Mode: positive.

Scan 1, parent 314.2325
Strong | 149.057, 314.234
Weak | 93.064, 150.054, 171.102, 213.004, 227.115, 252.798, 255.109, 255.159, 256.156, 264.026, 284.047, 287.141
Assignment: The ion is C17H32NO4+. A better scan would help confirm this. Observed at 199 s.

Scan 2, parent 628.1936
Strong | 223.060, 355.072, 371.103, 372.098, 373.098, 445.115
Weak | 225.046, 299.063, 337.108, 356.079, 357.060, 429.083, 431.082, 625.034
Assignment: Likely siloxane background ion. Observed at 344 s.

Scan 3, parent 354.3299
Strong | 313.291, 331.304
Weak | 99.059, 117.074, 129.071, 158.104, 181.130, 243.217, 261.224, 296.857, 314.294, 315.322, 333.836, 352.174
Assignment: No annotation. Observed at 337 s.

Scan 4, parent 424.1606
Strong | 185.095 [C13H13O+], 231.101 [C14H15O3+ (C6H11NO6 lost)]
Weak | 159.026, 186.101, 231.038, 232.104, 233.102, 248.125 [C14H18NO3+ (C6H8O6 lost)], 249.142, 250.078, 259.078 [C11H15O7+ (C9H11NO2 lost)], 268.097, 341.094, 424.160 [C20H26NO9+ (precursor)]
Assignment: [M+NH4]+ of C20H22O9; a weak lead is Naproxen Glucuronide, COc1ccc2cc(C(C)C(=O)OC3OC(C(=O)O)C(O)C(O)C3O)ccc2c1 or something close to it. Observed at 191 s.
Chance of each structure for C20H22O9 [M+NH4]+: Naproxen Glucuronide, COc1ccc2cc(C(C)C(=O)OC3OC(C(=O)O)C(O)C(O)C3O)ccc2c1 (0.64) | something else (0.36)

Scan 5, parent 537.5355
Strong | 281.293 [C18H37N2+], 282.280 [C18H36NO+], 299.306 [C18H39N2O+], 537.536 [C34H69N2O2+ (precursor)]
Weak | 80.945, 254.257, 283.286, 300.308, 307.796, 332.181, 369.237, 482.379, 485.830, 489.810
Assignment: [M+H]+ of C34H68N2O2; a weak lead is N-[2-(hexadecanoylamino)ethyl]hexadecanamide, CCCCCCCCCCCCCCCC(=O)NCCNC(=O)CCCCCCCCCCCCCCC or something close to it. Class: Fatty Acyls. Observed at 356 s.
Chance of each structure for C34H68N2O2 [M+H]+: N-[2-(hexadecanoylamino)ethyl]hexadecanamide, CCCCCCCCCCCCCCCC(=O)NCCNC(=O)CCCCCCCCCCCCCCC (0.63) | something else (0.37)

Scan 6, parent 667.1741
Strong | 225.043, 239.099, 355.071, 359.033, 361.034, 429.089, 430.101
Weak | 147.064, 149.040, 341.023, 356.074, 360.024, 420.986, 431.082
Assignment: Likely siloxane background ion. A better scan would help confirm this. Observed at 363 s.

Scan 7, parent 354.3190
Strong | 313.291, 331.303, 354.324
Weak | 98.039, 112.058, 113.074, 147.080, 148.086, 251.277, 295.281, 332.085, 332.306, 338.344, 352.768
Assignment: Unassigned. Observed at 334 s.

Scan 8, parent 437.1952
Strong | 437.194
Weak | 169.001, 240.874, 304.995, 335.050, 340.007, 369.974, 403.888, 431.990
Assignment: Best ion formula, uncertain: C24H30NaO6+. Another ion of the same compound would help confirm this. Observed at 239 s.

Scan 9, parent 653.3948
Strong | 204.086 [C8H14NO5+], 337.108
Weak | 138.051, 150.100, 186.083, 217.196 [C16H25+], 239.176, 251.086, 308.991, 337.077, 338.113, 414.297 [C26H40NO3+], 421.407 [C28H53O2+], 603.635
Assignment: Ion C34H57N2O10+, likely [M+H]+ of C34H56N2O10; structure open. A better scan would help confirm this. Observed at 187 s.
Chance of each structure for C34H56N2O10 [M+H]+: CC(=O)NC1C(OC2CC3CC(O)CCC3(C)C3CCC4(C)C(C(C)CCC(=O)NCC(=O)O)CCC4C23)OC(CO)C(O)C1O (0.25) | CC(=O)NC1C(OC2CCC3(C)C(C2)CC(O)C2C3CCC3(C)C(C(C)CCC(=O)NCC(=O)O)CCC23)OC(CO)C(O)C1O (0.19) | CC(=O)NC1C(OC2CCC3(C)C(CCC4C3CC(O)C3(C)C(C(C)CCC(=O)NCC(=O)O)CCC43)C2)OC(CO)C(O)C1O (0.06) | something else (0.50)

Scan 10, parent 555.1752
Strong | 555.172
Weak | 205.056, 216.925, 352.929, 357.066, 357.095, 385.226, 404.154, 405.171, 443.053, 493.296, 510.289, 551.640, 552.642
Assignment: Likely siloxane background ion. A better scan would help confirm this. Observed at 318 s.

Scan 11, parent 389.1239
Strong | 185.095 [C13H13O+]
Weak | 145.011, 186.098, 211.110, 225.091 [C15H13O2+ (C5H8O6 lost)], 227.107 [C15H15O2+ (C5H6O6 lost)], 251.106, 263.106, 279.101, 281.115, 307.093, 325.107 [C19H17O5+ (CH2O2 + H2O lost)], 343.120, 389.122 [C20H21O8+ (precursor)]
Assignment: Best ion formula, uncertain: C20H21O8+. Observed at 188 s.
Chance of each structure: Naproxen Glucuronide, COc1ccc2cc(C(C)C(=O)OC3OC(C(=O)O)C(O)C(O)C3O)ccc2c1 as [M+H-H2O]+ (0.30) | COc1ccc2cc(C(C)C(=O)OCC(O)C3OC(=O)C(O)=C3O)ccc2c1 as [M+H]+ (0.03) | something else (0.67)

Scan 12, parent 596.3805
Strong | 204.086 [C8H14NO5+], 222.097 [C8H16NO6+]
Weak | 126.051, 138.051, 144.065 [C6H10NO3+], 168.064 [C8H10NO3+], 177.168, 186.072, 205.089, 223.105, 281.229, 357.278 [C24H37O2+], 528.118, 575.250
Assignment: [M+H]+ of C32H53NO9; a weak lead is CC(=O)NC1C(OC2CCC3(C)C(C2)C(O)CC2C4CCC(C(C)CCC(=O)O)C4(C)CCC23)OC(CO)C(O)C1O or something close to it. Observed at 198 s.
Chance of each structure for C32H53NO9 [M+H]+: CC(=O)NC1C(OC2CC3C4CCC(C(C)CCC(=O)O)C4(C)CCC3C3(C)CCC(O)CC23)OC(CO)C(O)C1O (0.17) | CC(=O)NC1C(OC2CCC3(C)C(CCC4C3CC(O)C3(C)C(C(C)CCC(=O)O)CCC43)C2)OC(CO)C(O)C1O (0.17) | CC(=O)NC1C(OC2CCC3(C)C(C2)CC(O)C2C3CCC3(C)C(C(C)CCC(=O)O)CCC23)OC(CO)C(O)C1O (0.10) | CC(=O)NC1C(OC2CCC3(C)C(C2)C(O)CC2C4CCC(C(C)CCC(=O)O)C4(C)CCC23)OC(CO)C(O)C1O (0.08) | CC(=O)NC1C(OC2CC3CC(O)CCC3(C)C3CCC4(C)C(C(C)CCC(=O)O)CCC4C23)OC(CO)C(O)C1O (0.07) | something else (0.41)

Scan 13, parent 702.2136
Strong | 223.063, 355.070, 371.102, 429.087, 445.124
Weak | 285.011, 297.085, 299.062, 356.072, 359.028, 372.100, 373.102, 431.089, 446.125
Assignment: Likely siloxane background ion. Observed at 362 s.

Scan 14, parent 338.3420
Strong | 321.317 [C22H41O+ (NH3 lost)], 338.343 [C22H44NO+ (precursor)]
Weak | 83.081, 100.070, 114.088, 135.115 [C10H15+], 137.132 [C10H17+], 149.135, 212.203, 226.217 [C14H28NO+ (C8H16 lost)], 240.234, 254.247 [C16H32NO+ (C6H12 lost)], 303.304 [C22H39+ (H2O + NH3 lost)], 322.315
Assignment: Tentatively the lipid FA 22:1 amide (C22H43NO, [M+H]+). Observed at 354 s.

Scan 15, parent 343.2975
Strong | 240.231 [C15H30NO+ (C4H9NO2 lost)]
Weak | 160.910, 163.073, 170.012, 236.990, 241.239, 242.235, 282.968, 285.132, 320.047, 321.016, 325.269, 341.159, 343.298 [C19H39N2O3+ (precursor)]
Assignment: Best ion formula, uncertain: C19H39N2O3+. A better scan would help confirm this. Observed at 219 s.

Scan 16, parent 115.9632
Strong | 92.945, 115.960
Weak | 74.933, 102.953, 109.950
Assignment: Likely inorganic or metal-containing ion. A better scan would help confirm this. Observed at 372 s.

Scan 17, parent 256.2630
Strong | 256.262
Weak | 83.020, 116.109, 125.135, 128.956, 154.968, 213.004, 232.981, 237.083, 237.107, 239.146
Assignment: Best ion formula, uncertain: C16H34NO+. A better scan would help confirm this. Observed at 306 s.

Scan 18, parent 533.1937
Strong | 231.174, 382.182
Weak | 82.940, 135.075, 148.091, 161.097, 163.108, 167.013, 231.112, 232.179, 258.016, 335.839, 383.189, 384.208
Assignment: Ranked ion formulas (unconfirmed): C26H33N2O8S+, score 0.10. Observed at 319 s.

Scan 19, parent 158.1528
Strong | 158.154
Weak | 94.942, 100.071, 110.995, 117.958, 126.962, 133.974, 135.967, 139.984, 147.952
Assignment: Best ion formula, uncertain: C9H20NO+. A better scan would help confirm this. Observed at 370 s.

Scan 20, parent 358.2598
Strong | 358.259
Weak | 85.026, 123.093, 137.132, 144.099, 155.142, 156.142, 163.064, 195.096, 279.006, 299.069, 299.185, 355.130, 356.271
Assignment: Best ion formula, uncertain: C19H36NO5+. A better scan would help confirm this. Observed at 201 s.

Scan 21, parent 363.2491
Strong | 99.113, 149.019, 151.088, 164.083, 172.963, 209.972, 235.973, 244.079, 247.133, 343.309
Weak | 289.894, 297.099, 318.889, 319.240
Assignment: Best ion formula, uncertain: C22H35O4+. A better scan would help confirm this. Much of the strong signal is not assigned to this ion. Observed at 336 s.

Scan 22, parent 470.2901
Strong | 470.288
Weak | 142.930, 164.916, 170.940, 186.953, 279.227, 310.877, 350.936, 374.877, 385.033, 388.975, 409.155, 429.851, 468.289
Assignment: The ion is C26H41NNaO5+. Another ion of the same compound would help confirm this. Observed at 215 s.

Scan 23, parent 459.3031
Strong | 235.048, 291.109 [C18H15N2O2+ (C12H24 lost)], 292.128, 347.176 [C22H23N2O2+ (C8H16 lost)], 403.242, 404.237, 459.301 [C30H39N2O2+ (precursor)]
Weak | 261.137 [C18H17N2+ (C12H22O2 lost)], 262.892, 292.984, 345.199, 348.182, 371.101, 405.250 [C26H33N2O2+ (C4H6 lost)]
Assignment: Best ion formula, uncertain: C30H39N2O2+. A better scan would help confirm this. Observed at 357 s.
Chance of each structure for C30H38N2O2 [M+H]+: Elacestrant, CCNCCc1ccc(CN(CC)c2cc(OC)ccc2C2CCc3cc(O)ccc3C2)cc1 (0.20) | something else (0.80)

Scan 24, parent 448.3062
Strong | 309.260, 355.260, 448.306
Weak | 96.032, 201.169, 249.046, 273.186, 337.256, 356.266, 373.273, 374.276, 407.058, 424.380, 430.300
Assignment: The ion is C26H42NO5+. Observed at 215 s.

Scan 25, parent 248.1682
Strong | 153.126 [C10H17O+ (C2H9NOS lost)], 231.140 [C12H23O2S+ (NH3 lost)]
Weak | 81.044, 81.065, 135.113, 195.080, 206.164, 206.946, 207.062, 226.001, 231.083, 232.144
Assignment: Best ion formula, uncertain: C12H26NO2S+. Another ion of the same compound would help confirm this. Observed at 193 s.

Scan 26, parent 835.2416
Strong | 253.083, 429.116
Weak | 185.095, 199.020, 231.102 [C14H15O3+], 232.105, 250.074, 254.088, 338.093, 424.159, 426.109, 427.111, 430.119, 431.121
Assignment: Best ion formula, uncertain: C40H44NaO18+. Class: Organooxygen compounds. Observed at 189 s.

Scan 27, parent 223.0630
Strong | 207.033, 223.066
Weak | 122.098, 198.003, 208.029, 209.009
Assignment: Likely siloxane background ion. A better scan would help confirm this. Observed at 215 s.

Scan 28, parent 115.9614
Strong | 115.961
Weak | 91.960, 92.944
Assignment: Likely inorganic or metal-containing ion. A better scan would help confirm this. Observed at 351 s.

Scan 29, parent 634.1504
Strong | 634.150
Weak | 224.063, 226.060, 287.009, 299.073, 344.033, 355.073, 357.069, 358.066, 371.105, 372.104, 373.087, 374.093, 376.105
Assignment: Best ion formula, uncertain: C27H30NaO16+. What was isolated is the M+1 isotope of that ion. Observed at 343 s.

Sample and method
Species: Homo sapiens
MS platform: maXis
Material: urine
Clinical group: healthy
Data set: DrugMetabolism
Repository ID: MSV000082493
